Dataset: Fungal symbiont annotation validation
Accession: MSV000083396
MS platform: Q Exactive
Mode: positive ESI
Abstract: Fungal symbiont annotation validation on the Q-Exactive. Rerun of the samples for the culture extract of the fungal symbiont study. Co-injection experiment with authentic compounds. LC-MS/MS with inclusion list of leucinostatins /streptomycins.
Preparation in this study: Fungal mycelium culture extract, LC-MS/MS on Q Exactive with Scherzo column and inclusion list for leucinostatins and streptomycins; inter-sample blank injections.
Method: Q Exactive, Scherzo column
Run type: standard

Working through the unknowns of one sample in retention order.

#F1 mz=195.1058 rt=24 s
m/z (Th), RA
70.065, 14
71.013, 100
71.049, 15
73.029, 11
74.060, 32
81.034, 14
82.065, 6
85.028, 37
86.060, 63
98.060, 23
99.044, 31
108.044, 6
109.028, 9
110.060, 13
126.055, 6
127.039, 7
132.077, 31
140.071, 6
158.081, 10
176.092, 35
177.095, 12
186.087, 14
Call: Ion C7H16NO5+, likely [M+H]+ of C7H15NO5; structure open. Class: Organooxygen compounds. The selected precursor is its M+1 isotope peak.

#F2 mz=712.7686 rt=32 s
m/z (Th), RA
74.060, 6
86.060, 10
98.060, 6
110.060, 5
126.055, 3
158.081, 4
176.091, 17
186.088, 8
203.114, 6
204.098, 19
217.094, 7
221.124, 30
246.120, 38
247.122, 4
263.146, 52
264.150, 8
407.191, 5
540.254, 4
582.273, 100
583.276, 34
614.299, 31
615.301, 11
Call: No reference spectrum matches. No confident formula.

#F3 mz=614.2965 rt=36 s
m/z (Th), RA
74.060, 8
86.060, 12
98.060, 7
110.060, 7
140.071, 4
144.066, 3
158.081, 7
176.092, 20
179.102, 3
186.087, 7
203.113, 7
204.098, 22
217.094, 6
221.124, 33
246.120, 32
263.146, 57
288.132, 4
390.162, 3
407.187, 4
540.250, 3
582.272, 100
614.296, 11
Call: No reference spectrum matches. No confident formula.

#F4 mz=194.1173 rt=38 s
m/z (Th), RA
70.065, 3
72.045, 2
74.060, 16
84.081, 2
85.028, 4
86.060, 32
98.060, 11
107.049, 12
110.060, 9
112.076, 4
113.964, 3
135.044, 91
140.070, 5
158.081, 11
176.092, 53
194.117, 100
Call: Ion C11H16NO2+, likely [M+H]+ of C11H15NO2; structure open.
Assigned peaks: 194.117 precursor | 140.070 C7H10NO2+ (loss of C4H6) | 135.044 C8H7O2+ (loss of C3H9N) | 112.076 C6H10NO+ (loss of C5H6O) | 110.060 C6H8NO+ (loss of C5H8O) | 107.049 C7H7O+ (loss of C4H9NO) | 98.060 C5H8NO+ (loss of C6H8O) | 86.060 C4H8NO+ | 85.028 C4H5O2+ | 74.060 C3H8NO+

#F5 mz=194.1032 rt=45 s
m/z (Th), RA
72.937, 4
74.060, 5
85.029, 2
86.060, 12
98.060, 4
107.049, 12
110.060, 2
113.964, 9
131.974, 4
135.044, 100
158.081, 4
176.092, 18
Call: Ion C7H16NO5+, likely [M+H]+ of C7H15NO5; structure open.

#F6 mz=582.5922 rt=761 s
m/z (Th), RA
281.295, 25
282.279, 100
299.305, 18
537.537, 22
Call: Tentatively N-[2-(hexadecanoylamino)ethyl]octadecanamide, CCCCCCCCCCCCCCCCCC(=O)NCCNC(=O)CCCCCCCCCCCCCCC or a related isomer (C36H72N2O2, [M+NH4]+).
Structure candidates for C36H72N2O2 [M+NH4]+, most likely first: 0.38 N-[2-(hexadecanoylamino)ethyl]octadecanamide, CCCCCCCCCCCCCCCCCC(=O)NCCNC(=O)CCCCCCCCCCCCCCC | 0.62 other
Assigned peaks: 299.305 C18H39N2O+ | 282.279 C18H36NO+ | 281.295 C18H37N2+
